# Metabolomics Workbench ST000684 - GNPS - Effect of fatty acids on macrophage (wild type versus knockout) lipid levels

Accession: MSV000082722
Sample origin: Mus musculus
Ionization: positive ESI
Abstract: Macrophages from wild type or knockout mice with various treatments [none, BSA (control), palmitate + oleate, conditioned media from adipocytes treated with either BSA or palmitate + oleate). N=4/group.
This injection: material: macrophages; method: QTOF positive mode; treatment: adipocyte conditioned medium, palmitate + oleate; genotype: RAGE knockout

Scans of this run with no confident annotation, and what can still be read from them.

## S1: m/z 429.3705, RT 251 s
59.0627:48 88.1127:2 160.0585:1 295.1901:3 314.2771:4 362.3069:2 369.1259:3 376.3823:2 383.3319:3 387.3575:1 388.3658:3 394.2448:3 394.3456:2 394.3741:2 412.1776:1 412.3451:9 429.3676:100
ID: Best ion formula, uncertain: C29H49O2+. A better scan would help confirm this.

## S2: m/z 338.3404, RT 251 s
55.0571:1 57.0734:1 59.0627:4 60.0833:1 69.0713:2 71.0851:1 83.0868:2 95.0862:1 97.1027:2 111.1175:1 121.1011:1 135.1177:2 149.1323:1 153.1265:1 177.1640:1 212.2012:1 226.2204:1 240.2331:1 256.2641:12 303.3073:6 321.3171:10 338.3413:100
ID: The ion is C22H44NO+. A better scan would help confirm this.

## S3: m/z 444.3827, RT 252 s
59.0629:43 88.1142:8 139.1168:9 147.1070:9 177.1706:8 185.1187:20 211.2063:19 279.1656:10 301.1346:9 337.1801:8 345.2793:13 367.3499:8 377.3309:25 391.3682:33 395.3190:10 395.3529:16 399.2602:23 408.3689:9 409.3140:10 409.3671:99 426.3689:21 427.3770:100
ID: Best ion formula, uncertain: C29H50NO2+.

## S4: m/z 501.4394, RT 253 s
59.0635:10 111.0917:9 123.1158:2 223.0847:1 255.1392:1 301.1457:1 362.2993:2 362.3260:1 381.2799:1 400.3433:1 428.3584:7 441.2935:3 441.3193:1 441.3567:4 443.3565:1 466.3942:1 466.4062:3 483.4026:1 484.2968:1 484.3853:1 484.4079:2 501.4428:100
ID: By mass alone: 111.0917 C6H11N2+.

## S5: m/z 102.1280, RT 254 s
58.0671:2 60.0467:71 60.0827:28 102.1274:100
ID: Best ion formula, uncertain: C6H16N+.

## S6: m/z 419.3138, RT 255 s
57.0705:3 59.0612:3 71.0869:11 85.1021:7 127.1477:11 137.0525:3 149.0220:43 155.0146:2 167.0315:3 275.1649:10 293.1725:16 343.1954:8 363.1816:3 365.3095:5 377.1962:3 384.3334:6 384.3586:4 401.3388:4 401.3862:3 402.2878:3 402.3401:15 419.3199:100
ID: By mass alone: 127.1477 C9H19+, 85.1021 C6H13+, 57.0705 C4H9+.

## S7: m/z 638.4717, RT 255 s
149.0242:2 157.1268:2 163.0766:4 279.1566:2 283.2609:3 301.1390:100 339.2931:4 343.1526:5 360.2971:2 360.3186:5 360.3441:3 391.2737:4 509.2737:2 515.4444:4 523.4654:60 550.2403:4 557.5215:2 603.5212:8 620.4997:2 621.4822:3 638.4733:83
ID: Best ion formula, uncertain: C33H69NO8P+. A better scan would help confirm this.

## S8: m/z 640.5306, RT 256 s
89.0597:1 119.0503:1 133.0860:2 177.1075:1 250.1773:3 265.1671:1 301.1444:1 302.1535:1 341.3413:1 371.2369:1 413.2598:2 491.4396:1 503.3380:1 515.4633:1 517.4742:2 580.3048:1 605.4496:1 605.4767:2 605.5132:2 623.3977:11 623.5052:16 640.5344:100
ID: Precursor loses NH3 to 623.5052. By mass alone: 89.0597 C4H9O2+.

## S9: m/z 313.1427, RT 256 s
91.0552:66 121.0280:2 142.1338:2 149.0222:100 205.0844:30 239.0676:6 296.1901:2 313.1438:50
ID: [M+H]+ of C19H20O4; probably Benzyl butyl phthalate, CCCCOC(=O)c1ccccc1C(=O)OCc1ccccc1 or a near isomer.
Structure candidates for C19H20O4 [M+H]+, most likely first: 45% Benzyl butyl phthalate, CCCCOC(=O)c1ccccc1C(=O)OCc1ccccc1; 55% none of these

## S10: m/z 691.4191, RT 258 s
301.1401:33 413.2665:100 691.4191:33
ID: Best ion formula, uncertain: C40H60NaO8+. A better scan would help confirm this.

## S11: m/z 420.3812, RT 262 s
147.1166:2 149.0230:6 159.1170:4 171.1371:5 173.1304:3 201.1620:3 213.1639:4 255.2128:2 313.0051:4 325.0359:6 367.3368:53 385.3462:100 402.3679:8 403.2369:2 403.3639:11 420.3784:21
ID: [M+NH4]+ of C27H46O2; a weak lead is CC(C)CCCC(C)C1CCC2C3CC4OC45CC(O)CCC5(C)C3CCC12C or something close to it.
Structure candidates for C27H46O2 [M+NH4]+, most likely first: 30% 7alpha-Hydroxycholesterol, CC(C)CCCC(C)C1CCC2C3C(O)C=C4CC(O)CCC4(C)C3CCC12C; 16% CC(C)CCCC(C)C1CCC2C3CC4OC45CC(O)CCC5(C)C3CCC12C; 15% 5Alpha-Cholestan-3Beta-Ol-6-One, CC(C)CCCC(C)C1CCC2C3CC(=O)C4CC(O)CCC4(C)C3CCC12C; 8% 4beta-hydroxy-cholesterol (LMST01010014), CC(C)CCCC(C)C1CCC2C3CC=C4C(O)C(O)CCC4(C)C3CCC12C; 3% astropectenol D, CC(C)CCCC(C)C1CCC2C3=CCC4CC(O)CCC4(C)C3(O)CCC21C; 28% none of these

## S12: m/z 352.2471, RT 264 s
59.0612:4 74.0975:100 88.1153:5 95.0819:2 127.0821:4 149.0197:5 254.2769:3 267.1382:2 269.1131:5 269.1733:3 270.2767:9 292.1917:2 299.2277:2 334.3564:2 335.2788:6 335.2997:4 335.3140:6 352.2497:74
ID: Best ion formula, uncertain: C20H34NO4+. A better scan would help confirm this.

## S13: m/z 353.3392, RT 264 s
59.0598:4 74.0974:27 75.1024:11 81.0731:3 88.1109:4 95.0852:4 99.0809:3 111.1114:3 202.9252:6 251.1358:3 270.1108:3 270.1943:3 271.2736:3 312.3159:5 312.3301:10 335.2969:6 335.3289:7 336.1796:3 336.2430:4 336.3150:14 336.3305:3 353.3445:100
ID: Precursor loses H2O to 335.3289. By mass alone: 95.0852 C7H11+, 88.1109 C5H14N+, 74.0974 C4H12N+.

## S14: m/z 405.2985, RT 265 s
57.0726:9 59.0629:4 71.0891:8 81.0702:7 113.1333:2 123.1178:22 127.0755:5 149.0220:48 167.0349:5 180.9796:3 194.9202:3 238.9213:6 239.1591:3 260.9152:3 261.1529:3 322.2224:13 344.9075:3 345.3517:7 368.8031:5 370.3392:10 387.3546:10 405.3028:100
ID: Likely formula C25H40O4 ([M+H]+, ion C25H41O4+).

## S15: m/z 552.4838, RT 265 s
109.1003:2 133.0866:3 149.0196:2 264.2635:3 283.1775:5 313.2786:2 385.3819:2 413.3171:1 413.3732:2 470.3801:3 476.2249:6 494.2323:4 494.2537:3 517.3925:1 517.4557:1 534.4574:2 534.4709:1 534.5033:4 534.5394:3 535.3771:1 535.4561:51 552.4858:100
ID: Likely formula C30H62O7 ([M+NH4]+, ion C30H66NO7+). A better scan would help confirm this.
Structure candidates for C30H62O7 [M+NH4]+, most likely first: 44% CCCCCCCCCCCCCCCCCCOCCOCCOCCOCCOCCOCCO; 56% none of these

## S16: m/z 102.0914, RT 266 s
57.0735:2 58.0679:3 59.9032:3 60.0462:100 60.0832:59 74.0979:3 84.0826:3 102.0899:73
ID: Best ion formula, uncertain: C5H12NO+.

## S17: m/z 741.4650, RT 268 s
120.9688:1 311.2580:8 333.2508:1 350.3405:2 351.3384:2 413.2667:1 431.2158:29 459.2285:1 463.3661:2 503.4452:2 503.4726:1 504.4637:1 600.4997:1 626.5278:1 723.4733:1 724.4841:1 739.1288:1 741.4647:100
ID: Likely formula C38H71O10P ([M+Na]+, ion C38H71NaO10P+). Likely class: Glycerophospholipids.

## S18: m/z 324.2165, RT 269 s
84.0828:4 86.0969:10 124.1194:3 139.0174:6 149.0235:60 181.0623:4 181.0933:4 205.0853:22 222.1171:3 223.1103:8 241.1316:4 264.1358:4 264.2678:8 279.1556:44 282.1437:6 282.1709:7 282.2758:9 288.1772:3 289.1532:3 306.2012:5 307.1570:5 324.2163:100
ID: Best ion formula, uncertain: C18H30NO4+. This spectrum alone may not be enough to confirm it.

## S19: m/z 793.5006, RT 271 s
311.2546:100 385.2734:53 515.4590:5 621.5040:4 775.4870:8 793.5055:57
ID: The ion is C44H74O10P+.

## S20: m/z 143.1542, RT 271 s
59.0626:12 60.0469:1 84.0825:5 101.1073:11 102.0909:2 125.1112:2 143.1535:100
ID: Likely formula C8H18N2 ([M+H]+, ion C8H19N2+).

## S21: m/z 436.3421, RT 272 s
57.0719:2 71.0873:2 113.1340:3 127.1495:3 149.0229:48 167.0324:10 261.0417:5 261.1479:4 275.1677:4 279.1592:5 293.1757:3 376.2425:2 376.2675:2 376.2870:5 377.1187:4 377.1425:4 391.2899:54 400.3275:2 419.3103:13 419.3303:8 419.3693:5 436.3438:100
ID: Best ion formula, uncertain: C26H46NO4+. A better scan would help confirm this.

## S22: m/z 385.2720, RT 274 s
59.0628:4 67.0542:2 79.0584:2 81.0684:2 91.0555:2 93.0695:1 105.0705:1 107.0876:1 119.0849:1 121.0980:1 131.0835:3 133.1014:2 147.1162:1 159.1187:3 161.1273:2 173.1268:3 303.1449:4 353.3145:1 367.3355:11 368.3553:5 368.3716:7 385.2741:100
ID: Best ion formula, uncertain: C25H37O3+. This spectrum alone may not be enough to confirm it.
